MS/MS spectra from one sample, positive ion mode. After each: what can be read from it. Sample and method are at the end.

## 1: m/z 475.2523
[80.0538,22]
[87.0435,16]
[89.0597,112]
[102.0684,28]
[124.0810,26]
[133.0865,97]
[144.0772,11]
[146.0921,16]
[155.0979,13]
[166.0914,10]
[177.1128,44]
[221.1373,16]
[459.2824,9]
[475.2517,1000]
Ion C21H40NaO10+, likely [M+Na]+ of C21H40O10; structure open. This ion alone may not settle the call. tR 3.0 min.
Peaks: 475.2517 C21H40NaO10+ precursor; 221.1373 C10H21O5+; 177.1128 C8H17O4+; 133.0865 C6H13O3+; 89.0597 C4H9O2+; 87.0435 C4H7O2+

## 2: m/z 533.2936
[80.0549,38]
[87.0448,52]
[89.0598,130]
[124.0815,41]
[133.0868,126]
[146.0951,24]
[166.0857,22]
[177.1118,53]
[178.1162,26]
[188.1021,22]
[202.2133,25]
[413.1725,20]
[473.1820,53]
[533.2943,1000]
Fragments with one fitting formula: 133.0868 C6H13O3+, 89.0598 C4H9O2+, 87.0448 C4H7O2+. tR 3.2 min.

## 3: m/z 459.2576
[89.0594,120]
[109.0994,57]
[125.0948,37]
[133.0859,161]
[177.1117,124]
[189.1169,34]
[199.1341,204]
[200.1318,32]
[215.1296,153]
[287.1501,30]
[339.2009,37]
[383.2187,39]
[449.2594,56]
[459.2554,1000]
Fragments with one fitting formula: 89.0594 C4H9O2+. tR 3.2 min.

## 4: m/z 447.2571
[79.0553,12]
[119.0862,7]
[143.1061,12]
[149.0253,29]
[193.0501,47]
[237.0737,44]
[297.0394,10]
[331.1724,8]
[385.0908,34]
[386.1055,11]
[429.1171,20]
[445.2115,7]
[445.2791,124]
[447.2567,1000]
The ion is C20H40NaO9+. This ion alone may not settle the call. tR 3.3 min.

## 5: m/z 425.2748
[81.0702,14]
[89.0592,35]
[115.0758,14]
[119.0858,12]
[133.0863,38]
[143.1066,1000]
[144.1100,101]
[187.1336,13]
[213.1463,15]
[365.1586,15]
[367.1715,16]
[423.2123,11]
[M+H]+ of C20H40O9; best candidate, uncertain: CCCCCC(=O)OCCOCCOCCOCCOCCOCCOCCO. tR 3.3 min.
Chance of each structure for C20H40O9 [M+H]+: 0.64 CCCCCC(=O)OCCOCCOCCOCCOCCOCCOCCO; 0.36 none of these
Peaks: 143.1066 C8H15O2+

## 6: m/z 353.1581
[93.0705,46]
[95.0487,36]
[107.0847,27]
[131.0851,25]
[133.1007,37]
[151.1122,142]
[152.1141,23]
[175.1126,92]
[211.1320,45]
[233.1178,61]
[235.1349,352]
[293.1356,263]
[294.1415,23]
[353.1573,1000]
Ion C16H26NaO7+, likely [M+Na]+ of C16H26O7; structure open. tR 3.3 min.
Peaks: 353.1573 C16H26NaO7+ precursor; 293.1356 C14H22NaO5+; 233.1178 C14H17O3+; 211.1320 C12H19O3+; 175.1126 C12H15O+; 151.1122 C10H15O+; 133.1007 C10H13+; 131.0851 C10H11+; 107.0847 C8H11+; 95.0487 C6H7O+; 93.0705 C7H9+

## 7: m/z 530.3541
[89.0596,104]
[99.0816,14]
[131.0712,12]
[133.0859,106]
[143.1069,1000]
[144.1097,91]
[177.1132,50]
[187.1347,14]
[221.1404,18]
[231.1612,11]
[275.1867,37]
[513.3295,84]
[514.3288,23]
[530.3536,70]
Likely CCCCCC(=O)OCCOCCOCCOCCOCCOCCOCCOCCOCCO (C24H48O11, [M+NH4]+). Likely class: Fatty Acyls. tR 3.4 min.
Chance of each structure for C24H48O11 [M+NH4]+: 0.72 CCCCCC(=O)OCCOCCOCCOCCOCCOCCOCCOCCOCCO; 0.28 none of these
Peaks: 530.3536 C24H52NO11+ precursor; 513.3295 C24H49O11+; 177.1132 C8H17O4+ (piece *CCOCCOCCOCCO); 143.1069 C8H15O2+ (piece *CCOC(=O)CCCCC); 133.0859 C6H13O3+ (piece *CCOCCOCCO); 89.0596 C4H9O2+ (piece *CCOCCO)

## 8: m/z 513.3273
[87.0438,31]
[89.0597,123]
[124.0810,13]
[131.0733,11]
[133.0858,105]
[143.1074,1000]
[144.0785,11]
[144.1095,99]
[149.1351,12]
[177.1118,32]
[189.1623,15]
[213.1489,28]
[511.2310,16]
[M+H]+ of C24H48O11; best candidate, uncertain: CCCCCC(=O)OCCOCCOCCOCCOCCOCCOCCOCCOCCO. tR 3.4 min.
Chance of each structure for C24H48O11 [M+H]+: 0.58 CCCCCC(=O)OCCOCCOCCOCCOCCOCCOCCOCCOCCO; 0.42 none of these
Peaks: 143.1074 C8H15O2+; 133.0858 C6H13O3+; 89.0597 C4H9O2+

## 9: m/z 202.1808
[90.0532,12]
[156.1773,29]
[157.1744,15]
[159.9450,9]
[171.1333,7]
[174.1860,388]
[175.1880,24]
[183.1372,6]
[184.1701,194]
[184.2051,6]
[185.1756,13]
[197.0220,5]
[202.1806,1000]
Tentative composition C11H24NO2+. This scan alone may not settle the call. tR 3.4 min.
Peaks: 202.1806 C11H24NO2+ precursor; 184.1701 C11H22NO+; 174.1860 C10H24NO+

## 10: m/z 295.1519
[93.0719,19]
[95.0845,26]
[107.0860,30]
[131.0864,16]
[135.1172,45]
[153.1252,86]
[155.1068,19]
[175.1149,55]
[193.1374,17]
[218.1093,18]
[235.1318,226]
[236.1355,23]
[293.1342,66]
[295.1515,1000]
Tentative composition C14H24NaO5+. This scan alone may not settle the call. tR 3.4 min.
Chance of each structure for C14H24O5 [M+Na]+: 0.06 CC(=O)OC1CC(C(C)(C)O)C(OC(C)=O)CC1C; 0.04 CC(=O)OCC(C)(OC(C)=O)C1CCC(CO)CC1 (in silico); 0.90 none of these
Peaks: 295.1515 C14H24NaO5+ precursor; 155.1068 C9H15O2+; 153.1252 C8H18NaO+; 135.1172 C10H15+; 131.0864 C10H11+; 107.0860 C8H11+

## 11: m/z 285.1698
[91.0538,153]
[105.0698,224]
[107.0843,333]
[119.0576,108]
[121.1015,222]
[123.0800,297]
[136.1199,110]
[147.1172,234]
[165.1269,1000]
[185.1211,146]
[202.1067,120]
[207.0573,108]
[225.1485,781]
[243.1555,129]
Ion C15H25O5+, likely [M+H]+ of C15H24O5; structure open. tR 3.5 min.
Chance of each structure for C15H24O5 [M+H]+: 0.18 CC(=O)OCCC12OC1(C)CC(OC(C)=O)CC2(C)C; 0.17 CC(=O)OCCC(=O)C1(C)CC(OC(C)=O)CC1(C)C; 0.08 CC(=O)OCC1C2OC(C(C)C2C)C1(C)COC(C)=O; 0.05 C=CCC1OC(COC(C)=O)C(OC(C)=O)C(C)C1C; 0.52 none of these
Peaks: 225.1485 C13H21O3+; 165.1269 C11H17O+; 147.1172 C11H15+; 123.0800 C8H11O+; 121.1015 C9H13+; 105.0698 C8H9+; 91.0538 C7H7+

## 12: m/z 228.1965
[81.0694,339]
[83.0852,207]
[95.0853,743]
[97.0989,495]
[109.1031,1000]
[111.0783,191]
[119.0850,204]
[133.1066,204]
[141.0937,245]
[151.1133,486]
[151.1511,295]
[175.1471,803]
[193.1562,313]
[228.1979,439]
The ion is C13H26NO2+. This scan alone may not settle the call. tR 3.5 min.

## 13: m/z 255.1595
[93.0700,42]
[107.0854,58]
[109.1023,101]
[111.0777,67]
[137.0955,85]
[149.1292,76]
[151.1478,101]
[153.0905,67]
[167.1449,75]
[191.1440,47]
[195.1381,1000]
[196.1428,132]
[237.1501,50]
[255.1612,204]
Ion C14H23O4+, likely [M+H]+ of C14H22O4; structure open. tR 3.5 min.
Peaks: 255.1612 C14H23O4+ precursor; 237.1501 C14H21O3+; 195.1381 C12H19O2+; 191.1440 C13H19O+; 153.0905 C9H13O2+; 151.1478 C11H19+; 137.0955 C9H13O+; 107.0854 C8H11+; 93.0700 C7H9+

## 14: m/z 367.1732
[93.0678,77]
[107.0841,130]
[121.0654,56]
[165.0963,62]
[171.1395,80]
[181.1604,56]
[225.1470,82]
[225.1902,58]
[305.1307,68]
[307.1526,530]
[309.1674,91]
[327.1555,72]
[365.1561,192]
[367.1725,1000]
Tentative composition C17H28NaO7+. tR 3.5 min.
Peaks: 367.1725 C17H28NaO7+ precursor; 309.1674 C15H26NaO5+; 307.1526 C15H24NaO5+; 225.1470 C11H22NaO3+; 121.0654 C8H9O+

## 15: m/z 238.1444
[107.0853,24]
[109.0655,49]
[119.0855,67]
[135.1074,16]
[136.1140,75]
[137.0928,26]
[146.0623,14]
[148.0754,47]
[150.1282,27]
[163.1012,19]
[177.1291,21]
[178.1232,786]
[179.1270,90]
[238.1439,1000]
Ion C13H20NO3+, likely [M+H]+ of C13H19NO3; structure open. tR 3.5 min.
Peaks: 238.1439 C13H20NO3+ precursor; 178.1232 C11H16NO+; 148.0754 C9H10NO+; 119.0855 C9H11+; 109.0655 C7H9O+

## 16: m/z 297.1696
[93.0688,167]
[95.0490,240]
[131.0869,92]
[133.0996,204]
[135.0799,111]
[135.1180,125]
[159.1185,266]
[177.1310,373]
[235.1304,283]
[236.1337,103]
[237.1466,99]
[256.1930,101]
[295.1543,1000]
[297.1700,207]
Tentative composition C16H25O5+. This scan alone may not settle the call. tR 3.5 min.

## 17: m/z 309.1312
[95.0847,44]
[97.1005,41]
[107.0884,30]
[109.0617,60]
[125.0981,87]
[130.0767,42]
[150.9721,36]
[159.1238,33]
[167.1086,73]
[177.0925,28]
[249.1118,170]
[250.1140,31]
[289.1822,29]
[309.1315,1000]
Tentative composition C14H22NaO6+. tR 3.5 min.

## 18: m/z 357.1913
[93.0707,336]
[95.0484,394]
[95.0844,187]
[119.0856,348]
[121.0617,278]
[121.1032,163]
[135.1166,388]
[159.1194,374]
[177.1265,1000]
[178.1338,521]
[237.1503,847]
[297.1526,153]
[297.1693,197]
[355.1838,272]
Ion C18H29O7+, likely [M+H]+ of C18H28O7; structure open. tR 3.6 min.

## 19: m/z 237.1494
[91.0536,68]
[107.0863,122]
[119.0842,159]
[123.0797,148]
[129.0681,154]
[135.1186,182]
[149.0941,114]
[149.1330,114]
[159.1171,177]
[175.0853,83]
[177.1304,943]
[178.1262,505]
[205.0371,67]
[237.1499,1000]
Tentative composition C14H21O3+. Some main peaks are unassigned, so the spectrum may be mixed. tR 3.6 min.

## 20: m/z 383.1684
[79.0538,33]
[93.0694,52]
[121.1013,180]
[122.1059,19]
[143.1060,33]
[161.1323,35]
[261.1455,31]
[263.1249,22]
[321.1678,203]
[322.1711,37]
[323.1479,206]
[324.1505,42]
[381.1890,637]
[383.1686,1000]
Ion C17H28NaO8+, likely [M+Na]+ of C17H28O8; structure open. tR 3.6 min.

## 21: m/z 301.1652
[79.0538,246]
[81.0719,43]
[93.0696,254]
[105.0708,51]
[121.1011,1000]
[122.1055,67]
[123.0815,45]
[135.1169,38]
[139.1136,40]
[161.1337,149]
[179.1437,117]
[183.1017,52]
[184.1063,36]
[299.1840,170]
Ion C15H25O6+, likely [M+H]+ of C15H24O6; structure open. tR 3.6 min.
Peaks: 183.1017 C10H15O3+; 179.1437 C12H19O+; 123.0815 C8H11O+; 121.1011 C9H13+; 105.0708 C8H9+; 93.0696 C7H9+; 79.0538 C6H7+

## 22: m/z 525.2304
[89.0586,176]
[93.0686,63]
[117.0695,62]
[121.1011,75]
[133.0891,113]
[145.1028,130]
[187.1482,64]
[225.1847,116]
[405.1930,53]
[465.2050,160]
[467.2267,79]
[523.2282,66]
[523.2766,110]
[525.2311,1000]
Tentative composition C24H38NaO11+. This scan alone may not settle the call. tR 3.6 min.

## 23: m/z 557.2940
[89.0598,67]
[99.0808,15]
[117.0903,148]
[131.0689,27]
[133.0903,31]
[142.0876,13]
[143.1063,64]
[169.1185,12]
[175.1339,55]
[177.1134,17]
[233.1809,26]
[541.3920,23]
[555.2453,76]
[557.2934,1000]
Fragments with one fitting formula: 99.0808 C6H11O+, 89.0598 C4H9O2+. tR 3.7 min.

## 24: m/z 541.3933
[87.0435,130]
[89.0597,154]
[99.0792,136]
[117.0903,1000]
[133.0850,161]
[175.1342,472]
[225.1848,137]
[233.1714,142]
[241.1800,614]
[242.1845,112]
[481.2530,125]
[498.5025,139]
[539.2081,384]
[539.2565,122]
Likely PPG (9), CC(O)COC(C)COC(C)COC(C)COC(C)COC(C)COC(C)COC(C)COC(C)CO (C27H56O10, [M+H]+). Likely class: Organooxygen compounds. tR 3.7 min.
Chance of each structure for C27H56O10 [M+H]+: 0.83 PPG (9), CC(O)COC(C)COC(C)COC(C)COC(C)COC(C)COC(C)COC(C)COC(C)CO; 0.17 none of these
Peaks: 241.1800 C14H25O3+; 225.1848 C14H25O2+; 133.0850 C6H13O3+; 117.0903 C6H13O2+; 89.0597 C4H9O2+ (piece *COC(C)CO); 87.0435 C4H7O2+

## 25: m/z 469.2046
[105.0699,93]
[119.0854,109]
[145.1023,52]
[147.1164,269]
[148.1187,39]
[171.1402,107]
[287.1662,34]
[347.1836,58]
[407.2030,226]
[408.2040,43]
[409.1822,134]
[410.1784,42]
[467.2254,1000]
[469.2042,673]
Tentative composition C21H34NaO10+. This scan alone may not settle the call. tR 3.8 min.

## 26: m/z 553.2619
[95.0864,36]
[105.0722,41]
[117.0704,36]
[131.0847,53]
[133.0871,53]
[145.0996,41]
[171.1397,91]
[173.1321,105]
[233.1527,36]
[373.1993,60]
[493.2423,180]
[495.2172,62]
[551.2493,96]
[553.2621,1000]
Tentative composition C26H42NaO11+. tR 4.1 min.
Peaks: 553.2621 C26H42NaO11+ precursor; 495.2172 C23H36NaO10+; 373.1993 C20H30NaO5+; 173.1321 C13H17+; 131.0847 C10H11+; 117.0704 C9H9+; 95.0864 C7H11+

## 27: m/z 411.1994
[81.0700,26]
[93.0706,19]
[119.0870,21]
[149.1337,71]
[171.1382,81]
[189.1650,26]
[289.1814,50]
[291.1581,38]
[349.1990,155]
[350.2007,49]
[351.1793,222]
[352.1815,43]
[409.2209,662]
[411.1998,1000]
Ion C19H32NaO8+, likely [M+Na]+ of C19H32O8; structure open. tR 4.1 min.

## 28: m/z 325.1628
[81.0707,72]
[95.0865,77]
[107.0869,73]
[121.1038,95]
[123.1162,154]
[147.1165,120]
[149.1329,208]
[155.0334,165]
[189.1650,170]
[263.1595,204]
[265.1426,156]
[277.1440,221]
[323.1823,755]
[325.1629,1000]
Tentative composition C15H26NaO6+. This scan alone may not settle the call. tR 4.1 min.

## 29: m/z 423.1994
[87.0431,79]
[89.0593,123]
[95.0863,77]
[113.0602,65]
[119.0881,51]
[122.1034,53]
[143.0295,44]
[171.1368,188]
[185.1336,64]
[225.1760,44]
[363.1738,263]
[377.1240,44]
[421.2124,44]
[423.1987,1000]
Fragments with one fitting formula: 113.0602 C6H9O2+, 95.0863 C7H11+, 89.0593 C4H9O2+, 87.0431 C4H7O2+. tR 4.1 min.

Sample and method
Instrument: maXis
This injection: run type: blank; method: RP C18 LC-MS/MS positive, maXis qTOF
Dataset: AMG 500 antibiotics 09222016
